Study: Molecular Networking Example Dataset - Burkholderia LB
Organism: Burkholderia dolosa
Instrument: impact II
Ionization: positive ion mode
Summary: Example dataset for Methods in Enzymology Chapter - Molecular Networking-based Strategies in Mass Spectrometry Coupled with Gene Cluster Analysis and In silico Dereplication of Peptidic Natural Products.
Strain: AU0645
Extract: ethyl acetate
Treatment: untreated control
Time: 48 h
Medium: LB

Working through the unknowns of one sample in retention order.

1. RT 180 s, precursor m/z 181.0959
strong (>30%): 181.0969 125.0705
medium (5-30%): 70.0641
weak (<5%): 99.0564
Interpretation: Ion formula probably C9H13N2O2+. Confidence 0.82.
Peaks:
- 70.0641 = C4H8N+
- 99.0564 = C4H7N2O+
- 125.0705 = C6H9N2O+
- 181.0969 = C9H13N2O2+ (precursor)

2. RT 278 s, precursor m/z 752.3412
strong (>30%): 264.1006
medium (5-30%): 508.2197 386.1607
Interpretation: Ion C35H51N7NaO8S+, likely [M+Na]+ of C35H51N7O8S; structure open. This ion alone may not settle the call. Confidence 0.83.

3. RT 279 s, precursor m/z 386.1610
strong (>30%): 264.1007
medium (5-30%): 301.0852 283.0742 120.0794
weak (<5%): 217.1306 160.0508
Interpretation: Formula candidates: C21H24NO6+ (100% of fragment height); C21H25ClN3O2+ (100% of fragment height).

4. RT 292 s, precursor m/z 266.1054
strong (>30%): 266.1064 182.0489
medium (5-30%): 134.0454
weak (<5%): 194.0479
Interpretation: Ion C11H16N5OS+, likely [M+H]+ of C11H15N5OS; structure open. Class: Imidazopyrimidines. Confidence 0.87.
Peaks:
- 134.0454 = C5H4N5+
- 182.0489 = C6H8N5S+
- 266.1064 = C11H16N5OS+ (precursor)
Ranked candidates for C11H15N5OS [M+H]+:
- CSc1nc(NCC=C(C)CO)c2[nH]cnc2n1: 34%
- C=C(C)CC(O)Nc1nc(SC)nc2nc[nH]c12: 5%
- 2-methylsulfanyl-9-(oxan-2-yl)purin-6-amine, CSc1nc(N)c2ncn(C3CCCCO3)c2n1: 5%
- not listed: 56%

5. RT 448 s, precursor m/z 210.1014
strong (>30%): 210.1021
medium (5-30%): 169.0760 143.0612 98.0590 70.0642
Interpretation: Ion formula C13H12N3+; adduct and structure open. A better scan would help confirm this. Confidence 0.98.
Peaks:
- 143.0612 = C9H7N2+
- 169.0760 = C11H9N2+
- 210.1021 = C13H12N3+ (precursor)

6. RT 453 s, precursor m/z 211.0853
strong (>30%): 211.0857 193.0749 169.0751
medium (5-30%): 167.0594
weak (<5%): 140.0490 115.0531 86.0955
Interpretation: Likely 1-acetyl beta carboline, CC(=O)c1nccc2c1[nH]c1ccccc12 (C13H10N2O, [M+H]+). Confidence 0.74.
Peaks:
- 115.0531 = C9H7+
- 140.0490 = C10H6N+
- 167.0594 = C11H7N2+
- 169.0751 = C11H9N2+
- 193.0749 = C13H9N2+
- 211.0857 = C13H11N2O+ (precursor)
Ranked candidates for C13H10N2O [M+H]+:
- 1-acetyl beta carboline, CC(=O)c1nccc2c1[nH]c1ccccc12: 74%
- 1-(3H-benzo[e]benzimidazol-2-yl)ethanone, CC(=O)c1nc2c(ccc3ccccc32)[nH]1: 5%
- not listed: 21%

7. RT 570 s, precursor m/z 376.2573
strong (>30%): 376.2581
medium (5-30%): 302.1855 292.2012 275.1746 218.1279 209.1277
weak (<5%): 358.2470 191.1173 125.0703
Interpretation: Tentatively CC(C)(C)C(=O)Nc1cc(NC(=O)C(C)(C)C)cc(NC(=O)C(C)(C)C)c1 (C21H33N3O3, [M+H]+). Class: Benzene and substituted derivatives. Confidence 0.69.
Peaks:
- 125.0703 = C6H9N2O+
- 191.1173 = C11H15N2O+
- 209.1277 = C11H17N2O2+
- 218.1279 = C12H16N3O+
- 275.1746 = C16H23N2O2+
- 292.2012 = C16H26N3O2+
- 302.1855 = C17H24N3O2+
- 376.2581 = C21H34N3O3+ (precursor)
Ranked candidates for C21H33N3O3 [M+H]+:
- CC(C)(C)C(=O)Nc1cc(NC(=O)C(C)(C)C)cc(NC(=O)C(C)(C)C)c1: 69%
- not listed: 31%

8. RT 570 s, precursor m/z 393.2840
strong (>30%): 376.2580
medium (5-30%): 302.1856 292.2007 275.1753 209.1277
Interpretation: Tentatively CC(C)(C)C(=O)Nc1cc(NC(=O)C(C)(C)C)cc(NC(=O)C(C)(C)C)c1 (C21H33N3O3, [M+NH4]+). Class: Benzene and substituted derivatives. Confidence 0.65.
Peaks:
- 209.1277 = C11H17N2O2+
- 275.1753 = C16H23N2O2+
- 292.2007 = C16H26N3O2+
- 376.2580 = C21H34N3O3+
Ranked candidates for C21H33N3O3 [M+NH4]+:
- CC(C)(C)C(=O)Nc1cc(NC(=O)C(C)(C)C)cc(NC(=O)C(C)(C)C)c1: 65%
- N-[3,5-bis(2-methylbutanoylamino)phenyl]-2-methylbutanamide, CCC(C)C(=O)Nc1cc(NC(=O)C(C)CC)cc(NC(=O)C(C)CC)c1: 5%
- not listed: 30%

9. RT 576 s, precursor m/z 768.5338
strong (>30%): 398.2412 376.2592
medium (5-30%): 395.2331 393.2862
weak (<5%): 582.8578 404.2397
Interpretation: Ion formula probably C42H70N7O6+. This ion alone may not settle the call. Confidence 0.51.

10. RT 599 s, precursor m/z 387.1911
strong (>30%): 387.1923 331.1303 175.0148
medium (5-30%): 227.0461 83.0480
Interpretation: Ion formula probably C21H27N2O5+. A better scan would help confirm this.

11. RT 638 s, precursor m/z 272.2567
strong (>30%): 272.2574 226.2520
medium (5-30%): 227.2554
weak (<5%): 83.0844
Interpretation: [M+H]+ of C16H33NO2; a weak lead is 2-aminohexadecanoic acid, CCCCCCCCCCCCCCC(N)C(=O)O or something close to it. Class: Carboxylic acids and derivatives. Confidence 0.53.
Peaks:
- 83.0844 = C6H11+
- 226.2520 = C15H32N+
- 272.2574 = C16H34NO2+ (precursor)
Ranked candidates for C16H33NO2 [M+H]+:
- 2-aminohexadecanoic acid, CCCCCCCCCCCCCCC(N)C(=O)O: 53%
- not listed: 47%

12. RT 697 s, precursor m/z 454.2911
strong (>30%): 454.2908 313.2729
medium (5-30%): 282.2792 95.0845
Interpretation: Ion C21H45NO7P+, likely [M+H]+ of C21H44NO7P; structure open. Confidence 0.98.
Peaks:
- 95.0845 = C7H11+
- 282.2792 = C18H36NO+
- 313.2729 = C19H37O3+
- 454.2908 = C21H45NO7P+ (precursor)

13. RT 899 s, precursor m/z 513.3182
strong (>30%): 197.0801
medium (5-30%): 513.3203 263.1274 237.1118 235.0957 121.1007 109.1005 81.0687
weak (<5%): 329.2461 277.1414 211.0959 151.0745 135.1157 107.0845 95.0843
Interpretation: Formula candidates: C31H45O6+ (96% of fragment height); C29H46NaO6+ (100% of fragment height).

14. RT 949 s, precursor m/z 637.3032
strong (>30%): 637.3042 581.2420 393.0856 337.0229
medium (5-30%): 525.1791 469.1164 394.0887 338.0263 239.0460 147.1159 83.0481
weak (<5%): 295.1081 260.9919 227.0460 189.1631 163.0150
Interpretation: Ion formula probably C33H51O8P2+. Confidence 0.58.
Peaks:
- 83.0481 = C5H7O+
- 147.1159 = C11H15+
- 163.0150 = C5H8O4P+
- 393.0856 = C15H23O8P2+
- 469.1164 = C21H27O8P2+
- 525.1791 = C25H35O8P2+
- 581.2420 = C29H43O8P2+
- 637.3042 = C33H51O8P2+ (precursor)

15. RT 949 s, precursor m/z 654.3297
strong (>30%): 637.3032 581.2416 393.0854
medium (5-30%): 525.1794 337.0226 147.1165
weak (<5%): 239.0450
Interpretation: Tentatively CC(C)(C)c1ccc(OP2(=O)OCC3(CO2)COP(=O)(Oc2ccc(C(C)(C)C)cc2C(C)(C)C)OC3)c(C(C)(C)C)c1 (C33H50O8P2, [M+NH4]+). Class: Organic phosphoric acids and derivatives. Confidence 0.66.
Peaks:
- 147.1165 = C11H15+
- 393.0854 = C15H23O8P2+
- 525.1794 = C25H35O8P2+
- 581.2416 = C29H43O8P2+
- 637.3032 = C33H51O8P2+
Ranked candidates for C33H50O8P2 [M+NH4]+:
- CC(C)(C)c1ccc(OP2(=O)OCC3(CO2)COP(=O)(Oc2ccc(C(C)(C)C)cc2C(C)(C)C)OC3)c(C(C)(C)C)c1: 66%
- not listed: 34%

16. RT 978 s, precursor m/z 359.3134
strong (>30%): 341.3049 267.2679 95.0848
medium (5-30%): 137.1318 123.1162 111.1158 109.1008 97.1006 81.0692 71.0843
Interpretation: Probably MG 18:0, C21H42O4, as [M+H]+. Confidence 0.73.
Peaks:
- 71.0843 = C5H11+
- 81.0692 = C6H9+
- 95.0848 = C7H11+
- 97.1006 = C7H13+
- 109.1008 = C8H13+
- 111.1158 = C8H15+
- 123.1162 = C9H15+
- 137.1318 = C10H17+
- 267.2679 = C18H35O+
- 341.3049 = C21H41O3+

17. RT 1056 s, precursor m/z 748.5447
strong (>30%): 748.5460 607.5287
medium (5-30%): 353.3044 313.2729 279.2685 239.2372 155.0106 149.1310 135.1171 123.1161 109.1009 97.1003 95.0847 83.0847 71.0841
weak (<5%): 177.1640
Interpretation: Ion formula probably C40H79NO9P+. Confidence 0.52.
Peaks:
- 71.0841 = C5H11+
- 83.0847 = C6H11+
- 95.0847 = C7H11+
- 97.1003 = C7H13+
- 109.1009 = C8H13+
- 123.1161 = C9H15+
- 135.1171 = C10H15+
- 149.1310 = C11H17+
- 177.1640 = C13H21+
- 239.2372 = C16H31O+
- 279.2685 = C19H35O+
- 313.2729 = C19H37O3+
- 353.3044 = C22H41O3+
- 607.5287 = C38H71O5+
- 748.5460 = C40H79NO9P+ (precursor)

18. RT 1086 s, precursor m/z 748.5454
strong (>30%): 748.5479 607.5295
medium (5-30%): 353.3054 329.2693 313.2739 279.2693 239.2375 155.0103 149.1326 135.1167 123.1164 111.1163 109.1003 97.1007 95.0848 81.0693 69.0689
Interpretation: Ion formula probably C40H79NO9P+. Confidence 0.52.
Peaks:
- 69.0689 = C5H9+
- 81.0693 = C6H9+
- 95.0848 = C7H11+
- 97.1007 = C7H13+
- 109.1003 = C8H13+
- 111.1163 = C8H15+
- 123.1164 = C9H15+
- 135.1167 = C10H15+
- 149.1326 = C11H17+
- 239.2375 = C16H31O+
- 279.2693 = C19H35O+
- 313.2739 = C19H37O3+
- 353.3054 = C22H41O3+
- 607.5295 = C38H71O5+
- 748.5479 = C40H79NO9P+ (precursor)

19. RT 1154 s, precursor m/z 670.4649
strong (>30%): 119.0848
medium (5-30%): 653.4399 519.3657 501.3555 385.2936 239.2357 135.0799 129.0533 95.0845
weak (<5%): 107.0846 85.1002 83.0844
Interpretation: Ion formula probably C40H64NO7+. Confidence 0.70.
Peaks:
- 83.0844 = C6H11+
- 85.1002 = C6H13+
- 95.0845 = C7H11+
- 107.0846 = C8H11+
- 119.0848 = C9H11+
- 129.0533 = C6H9O3+
- 135.0799 = C9H11O+
- 239.2357 = C16H31O+
- 385.2936 = C22H41O5+
- 501.3555 = C31H49O5+
- 519.3657 = C31H51O6+
- 653.4399 = C40H61O7+
Ranked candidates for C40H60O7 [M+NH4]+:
- CCCCCCCCCCCCCCCC(=O)OCC(O)C1OC(c2ccc(C)c(C)c2)OC2COC(c3ccc(C)c(C)c3)OC21 (in silico): 11%
- CCCCCCCCCCCCCCCC(=O)OC(CO)C1OC(c2ccc(C)c(C)c2)OC2COC(c3ccc(C)c(C)c3)OC21 (in silico): 3%
- not listed: 86%
